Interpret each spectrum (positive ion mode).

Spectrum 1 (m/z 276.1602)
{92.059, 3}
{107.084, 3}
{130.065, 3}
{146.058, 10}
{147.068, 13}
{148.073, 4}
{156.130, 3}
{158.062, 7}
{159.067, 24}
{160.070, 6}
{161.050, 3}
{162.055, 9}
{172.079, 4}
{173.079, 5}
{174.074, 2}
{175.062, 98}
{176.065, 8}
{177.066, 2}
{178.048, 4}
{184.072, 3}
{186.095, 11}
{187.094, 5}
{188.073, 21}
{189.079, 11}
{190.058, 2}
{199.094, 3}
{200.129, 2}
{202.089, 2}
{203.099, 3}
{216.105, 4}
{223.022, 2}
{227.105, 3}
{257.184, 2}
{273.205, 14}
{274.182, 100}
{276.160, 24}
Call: C16H22NO3+; most likely C16H21NO3 as [M+H]+. No structure assigned. Class: Quinolines and derivatives. This scan alone may not settle the call. (p = 0.84). RT = 4.1 min.
Fragment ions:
146.058 C9H8NO+
162.055 C9H8NO2+
188.073 C11H10NO2+ (C5H12O lost)
276.160 precursor
Ranked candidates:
2-heptyl-1,3-dihydroxyquinolin-4-one, CCCCCCCc1c(O)c(=O)c2ccccc2n1O as [M+H]+, p=13%
1-hydroxy-2-(7-hydroxyheptyl)quinolin-1-ium-4-ol, OCCCCCCCc1cc(O)c2ccccc2[n+]1O as [M+H]+, p=10%
3-hydroxy-2-(7-hydroxyheptyl)-1H-quinolin-4-one, OCCCCCCCc1nc2ccccc2c(O)c1O as [M+H]+ (in silico), p=9%
none of these, p=68%

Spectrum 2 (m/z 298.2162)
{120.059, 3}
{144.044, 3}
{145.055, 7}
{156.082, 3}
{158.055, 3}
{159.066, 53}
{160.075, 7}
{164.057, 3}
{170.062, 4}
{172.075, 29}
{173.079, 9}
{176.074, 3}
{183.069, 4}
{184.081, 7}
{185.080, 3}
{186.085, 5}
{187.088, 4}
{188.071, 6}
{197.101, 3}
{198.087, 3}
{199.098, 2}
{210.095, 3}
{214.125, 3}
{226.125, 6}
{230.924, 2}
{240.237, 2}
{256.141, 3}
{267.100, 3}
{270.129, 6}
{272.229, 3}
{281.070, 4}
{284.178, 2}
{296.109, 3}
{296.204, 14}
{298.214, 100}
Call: Best ion formula, uncertain: C20H28NO+. This scan alone may not settle the call. RT = 4.3 min

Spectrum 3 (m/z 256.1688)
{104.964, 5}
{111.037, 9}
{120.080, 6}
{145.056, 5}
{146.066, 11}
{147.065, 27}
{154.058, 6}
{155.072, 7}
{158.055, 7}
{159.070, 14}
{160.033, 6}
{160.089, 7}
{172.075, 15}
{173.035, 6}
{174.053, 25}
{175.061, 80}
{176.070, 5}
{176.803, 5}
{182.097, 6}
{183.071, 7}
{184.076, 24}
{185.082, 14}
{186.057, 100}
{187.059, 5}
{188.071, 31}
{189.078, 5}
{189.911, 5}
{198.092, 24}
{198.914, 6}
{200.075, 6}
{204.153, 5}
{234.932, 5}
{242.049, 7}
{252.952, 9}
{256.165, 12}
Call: Best ion formula, uncertain: C17H22NO+. This scan alone may not settle the call. Some main peaks are unassigned, so the spectrum may be mixed. RT = 4.2 min

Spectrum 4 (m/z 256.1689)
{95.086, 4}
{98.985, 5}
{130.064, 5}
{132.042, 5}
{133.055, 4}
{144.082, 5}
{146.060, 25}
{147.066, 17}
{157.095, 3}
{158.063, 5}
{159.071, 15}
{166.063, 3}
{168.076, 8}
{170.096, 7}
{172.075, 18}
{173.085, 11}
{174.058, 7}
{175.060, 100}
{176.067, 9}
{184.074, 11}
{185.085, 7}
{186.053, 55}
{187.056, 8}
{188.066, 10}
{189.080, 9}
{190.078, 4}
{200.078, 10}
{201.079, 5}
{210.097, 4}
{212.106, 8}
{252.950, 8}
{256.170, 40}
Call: The ion is C17H22NO+. Possibly formed in the source. Some main peaks are unassigned, so the spectrum may be mixed. RT = 4.2 min

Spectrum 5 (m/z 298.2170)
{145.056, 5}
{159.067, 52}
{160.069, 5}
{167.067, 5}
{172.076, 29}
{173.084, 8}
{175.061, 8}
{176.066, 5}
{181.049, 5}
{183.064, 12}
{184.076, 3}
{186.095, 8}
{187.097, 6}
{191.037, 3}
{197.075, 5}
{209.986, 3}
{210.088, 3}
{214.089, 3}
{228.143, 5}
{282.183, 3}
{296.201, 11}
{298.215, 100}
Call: Best ion formula, uncertain: C20H28NO+. This scan alone may not settle the call. (p = 0.75). RT = 4.2 min.
Fragment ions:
172.076 C11H10NO+
184.076 C12H10NO+
282.183 C19H24NO+ (CH4 lost)
298.215 precursor
Ranked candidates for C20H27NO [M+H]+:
2-undec-3-enyl-1H-quinolin-4-one, CCCCCCCC=CCCc1cc(=O)c2ccccc2[nH]1, p=13%
2-[(Z)-undec-4-enyl]-1H-quinolin-4-one, CCCCCCC=CCCCc1cc(=O)c2ccccc2[nH]1, p=4%
none of these, p=83%

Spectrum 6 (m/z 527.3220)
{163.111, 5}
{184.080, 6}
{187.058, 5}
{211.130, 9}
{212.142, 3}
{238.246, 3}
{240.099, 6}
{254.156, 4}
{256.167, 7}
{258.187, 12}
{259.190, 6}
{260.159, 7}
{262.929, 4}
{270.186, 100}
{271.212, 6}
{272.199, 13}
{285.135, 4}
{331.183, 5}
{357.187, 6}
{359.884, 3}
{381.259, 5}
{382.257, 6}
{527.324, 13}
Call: Best ion formula, uncertain: C26H48NaO9+. This scan alone may not settle the call. Some main peaks are unassigned, so the spectrum may be mixed. RT = 4.3 min

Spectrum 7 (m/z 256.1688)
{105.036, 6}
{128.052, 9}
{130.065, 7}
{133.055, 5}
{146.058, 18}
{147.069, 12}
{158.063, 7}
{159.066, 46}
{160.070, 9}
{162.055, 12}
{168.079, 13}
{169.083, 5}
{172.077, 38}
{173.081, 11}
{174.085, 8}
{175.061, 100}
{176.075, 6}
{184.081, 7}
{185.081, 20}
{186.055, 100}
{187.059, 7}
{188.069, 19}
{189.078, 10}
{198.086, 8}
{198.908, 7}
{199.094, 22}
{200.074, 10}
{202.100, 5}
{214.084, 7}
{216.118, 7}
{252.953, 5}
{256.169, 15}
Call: The ion is C17H22NO+. Some main peaks are unassigned, so the spectrum may be mixed. RT = 4.2 min

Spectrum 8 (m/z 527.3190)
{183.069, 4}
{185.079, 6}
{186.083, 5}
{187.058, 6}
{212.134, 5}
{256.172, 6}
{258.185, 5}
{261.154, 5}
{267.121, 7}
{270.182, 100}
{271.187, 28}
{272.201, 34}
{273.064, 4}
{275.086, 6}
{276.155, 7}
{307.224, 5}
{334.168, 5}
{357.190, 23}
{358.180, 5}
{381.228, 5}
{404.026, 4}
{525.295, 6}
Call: [M+Na]+ of C26H48O9; a weak lead is Rha-C10-C10, CCCCCCCC(CC(=O)O)OC(=O)CC(CCCCCCC)OC1OC(C)C(O)C(O)C1O or something close to it. This scan alone may not settle the call. (p = 0.68). RT = 4.3 min.
Fragment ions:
381.228 C19H34NaO6+
Ranked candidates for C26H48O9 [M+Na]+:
Rha-C10-C10, CCCCCCCC(CC(=O)O)OC(=O)CC(CCCCCCC)OC1OC(C)C(O)C(O)C1O, p=33%
none of these, p=67%

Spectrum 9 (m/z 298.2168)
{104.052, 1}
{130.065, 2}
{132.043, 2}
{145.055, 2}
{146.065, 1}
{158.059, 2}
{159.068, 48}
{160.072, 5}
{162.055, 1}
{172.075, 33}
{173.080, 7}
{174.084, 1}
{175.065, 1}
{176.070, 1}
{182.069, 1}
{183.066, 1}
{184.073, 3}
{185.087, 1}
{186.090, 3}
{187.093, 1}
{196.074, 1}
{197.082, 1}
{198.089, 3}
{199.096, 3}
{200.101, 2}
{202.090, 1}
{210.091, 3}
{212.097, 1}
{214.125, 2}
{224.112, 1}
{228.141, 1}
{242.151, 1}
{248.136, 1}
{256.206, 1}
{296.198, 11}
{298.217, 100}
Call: [M+H]+ of C20H27NO; a weak lead is CCCCCCCCC=CCc1cc(=O)c2ccccc2[nH]1 or something close to it. Class: Quinolines and derivatives. (p = 0.51). RT = 4.6 min.
Fragment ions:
130.065 C9H8N+
158.059 C10H8NO+
172.075 C11H10NO+
186.090 C12H12NO+
198.089 C13H12NO+
298.217 precursor
Ranked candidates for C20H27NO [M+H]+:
CCCCCCCCC=CCc1cc(=O)c2ccccc2[nH]1, p=51%
2-[(E)-dec-1-enyl]-1-methylquinolin-4-one, CCCCCCCCC=Cc1cc(=O)c2ccccc2n1C, p=6%
2-octyl-1-prop-1-enylquinolin-4-one, CC=Cn1c(CCCCCCCC)cc(=O)c2ccccc21, p=4%
none of these, p=39%

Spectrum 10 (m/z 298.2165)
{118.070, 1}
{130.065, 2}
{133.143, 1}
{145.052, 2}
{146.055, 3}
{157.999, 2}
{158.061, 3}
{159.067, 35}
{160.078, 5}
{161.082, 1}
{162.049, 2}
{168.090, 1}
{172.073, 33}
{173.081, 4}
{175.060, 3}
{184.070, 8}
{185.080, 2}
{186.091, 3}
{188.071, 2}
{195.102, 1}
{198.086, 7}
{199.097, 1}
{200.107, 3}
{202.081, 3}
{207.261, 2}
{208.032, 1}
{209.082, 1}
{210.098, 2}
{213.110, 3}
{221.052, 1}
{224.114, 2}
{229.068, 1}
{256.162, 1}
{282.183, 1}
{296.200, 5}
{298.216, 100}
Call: Best ion formula, uncertain: C20H28NO+. This scan alone may not settle the call. RT = 4.5 min

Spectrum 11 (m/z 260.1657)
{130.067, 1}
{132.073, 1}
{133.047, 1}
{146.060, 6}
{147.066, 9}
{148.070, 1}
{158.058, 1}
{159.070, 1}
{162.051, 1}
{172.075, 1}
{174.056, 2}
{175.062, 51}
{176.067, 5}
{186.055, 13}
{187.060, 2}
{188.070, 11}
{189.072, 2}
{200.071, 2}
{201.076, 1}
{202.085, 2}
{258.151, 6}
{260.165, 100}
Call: C16H22NO2+; most likely C16H21NO2 as [M+H]+. No structure assigned. (p = 0.79). RT = 4.4 min.
Fragment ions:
146.060 C9H8NO+
188.070 C11H10NO2+ (C5H12 lost)
260.165 precursor
Ranked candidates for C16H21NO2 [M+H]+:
2-heptyl-3-hydroxy-4(1H)-Quinolone, CCCCCCCc1nc2ccccc2c(O)c1O, p=39%
none of these, p=61%

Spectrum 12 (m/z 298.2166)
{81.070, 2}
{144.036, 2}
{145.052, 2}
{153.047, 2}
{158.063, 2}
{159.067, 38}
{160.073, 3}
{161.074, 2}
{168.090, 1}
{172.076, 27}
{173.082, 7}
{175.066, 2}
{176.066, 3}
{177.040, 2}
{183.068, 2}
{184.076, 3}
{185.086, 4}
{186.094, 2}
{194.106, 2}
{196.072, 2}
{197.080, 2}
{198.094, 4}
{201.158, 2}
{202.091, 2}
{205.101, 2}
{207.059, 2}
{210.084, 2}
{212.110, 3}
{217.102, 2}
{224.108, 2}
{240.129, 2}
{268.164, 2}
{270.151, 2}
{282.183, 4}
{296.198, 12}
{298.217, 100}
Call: [M+H]+ of C20H27NO; a weak lead is CCCCCCCCC=CCc1cc(=O)c2ccccc2[nH]1 or something close to it. Class: Quinolines and derivatives. (p = 0.63). RT = 4.4 min.
Fragment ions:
81.070 C6H9+
172.076 C11H10NO+
184.076 C12H10NO+
282.183 C19H24NO+ (CH4 lost)
298.217 precursor
Ranked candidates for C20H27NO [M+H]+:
CCCCCCCCC=CCc1cc(=O)c2ccccc2[nH]1, p=49%
2-[(E)-dec-1-enyl]-1-methylquinolin-4-one, CCCCCCCCC=Cc1cc(=O)c2ccccc2n1C, p=6%
2-octyl-1-prop-1-enylquinolin-4-one, CC=Cn1c(CCCCCCCC)cc(=O)c2ccccc21, p=4%
none of these, p=41%

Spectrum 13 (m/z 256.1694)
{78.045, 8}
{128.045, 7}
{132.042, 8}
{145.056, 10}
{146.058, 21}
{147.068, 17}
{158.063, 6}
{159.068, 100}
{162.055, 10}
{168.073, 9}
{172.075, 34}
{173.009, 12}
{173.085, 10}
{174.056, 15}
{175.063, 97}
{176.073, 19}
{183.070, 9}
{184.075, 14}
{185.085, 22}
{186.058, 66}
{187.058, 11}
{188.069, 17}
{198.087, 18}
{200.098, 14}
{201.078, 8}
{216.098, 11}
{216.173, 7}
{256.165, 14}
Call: The ion is C17H22NO+. Possibly formed in the source. Some main peaks are unassigned, so the spectrum may be mixed. RT = 4.1 min

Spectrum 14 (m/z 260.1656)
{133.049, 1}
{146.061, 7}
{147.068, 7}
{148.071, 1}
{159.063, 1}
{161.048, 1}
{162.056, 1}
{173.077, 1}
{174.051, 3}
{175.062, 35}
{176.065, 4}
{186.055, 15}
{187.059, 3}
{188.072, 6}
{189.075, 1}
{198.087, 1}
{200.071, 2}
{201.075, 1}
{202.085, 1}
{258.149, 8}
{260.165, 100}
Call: C16H22NO2+; most likely C16H21NO2 as [M+H]+. No structure assigned. (p = 0.78). RT = 4.4 min.
Fragment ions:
146.061 C9H8NO+
188.072 C11H10NO2+ (C5H12 lost)
260.165 precursor
Ranked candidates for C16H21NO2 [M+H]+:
2-heptyl-3-hydroxy-4(1H)-Quinolone, CCCCCCCc1nc2ccccc2c(O)c1O, p=38%
none of these, p=62%

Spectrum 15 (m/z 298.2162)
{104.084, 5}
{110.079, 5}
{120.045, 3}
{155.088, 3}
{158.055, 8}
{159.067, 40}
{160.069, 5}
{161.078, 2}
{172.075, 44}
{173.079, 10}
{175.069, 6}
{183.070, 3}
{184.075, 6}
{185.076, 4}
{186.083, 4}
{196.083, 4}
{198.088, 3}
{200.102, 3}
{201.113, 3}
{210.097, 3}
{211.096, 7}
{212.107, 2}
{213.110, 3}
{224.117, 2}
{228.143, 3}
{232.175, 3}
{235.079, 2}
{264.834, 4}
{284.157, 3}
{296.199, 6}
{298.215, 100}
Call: Best ion formula, uncertain: C20H28NO+. This scan alone may not settle the call. (p = 0.78). RT = 4.3 min.
Fragment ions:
120.045 C7H6NO+
172.075 C11H10NO+
184.075 C12H10NO+
212.107 C14H14NO+ (C6H14 lost)
298.215 precursor
Ranked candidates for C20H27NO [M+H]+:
2-undec-3-enyl-1H-quinolin-4-one, CCCCCCCC=CCCc1cc(=O)c2ccccc2[nH]1, p=15%
2-[(Z)-undec-4-enyl]-1H-quinolin-4-one, CCCCCCC=CCCCc1cc(=O)c2ccccc2[nH]1, p=5%
none of these, p=80%

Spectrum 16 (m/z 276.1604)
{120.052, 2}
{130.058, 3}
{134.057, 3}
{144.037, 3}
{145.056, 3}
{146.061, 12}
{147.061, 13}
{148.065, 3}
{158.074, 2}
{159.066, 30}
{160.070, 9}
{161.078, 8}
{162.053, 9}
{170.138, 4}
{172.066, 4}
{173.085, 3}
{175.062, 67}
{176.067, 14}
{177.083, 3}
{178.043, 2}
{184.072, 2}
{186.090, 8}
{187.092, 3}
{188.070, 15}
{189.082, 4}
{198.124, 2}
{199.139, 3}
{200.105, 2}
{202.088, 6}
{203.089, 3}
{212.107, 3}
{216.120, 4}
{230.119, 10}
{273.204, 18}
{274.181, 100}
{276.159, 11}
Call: C16H22NO3+; most likely C16H21NO3 as [M+H]+. No structure assigned. RT = 4.2 min

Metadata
Organism or sample type: Pseudomonas aeruginosa
Instrument: microTOF LC
Sample: genotype: transposon insertion mutant from library; strain: PA14; extract: ethyl acetate/methanol
Title: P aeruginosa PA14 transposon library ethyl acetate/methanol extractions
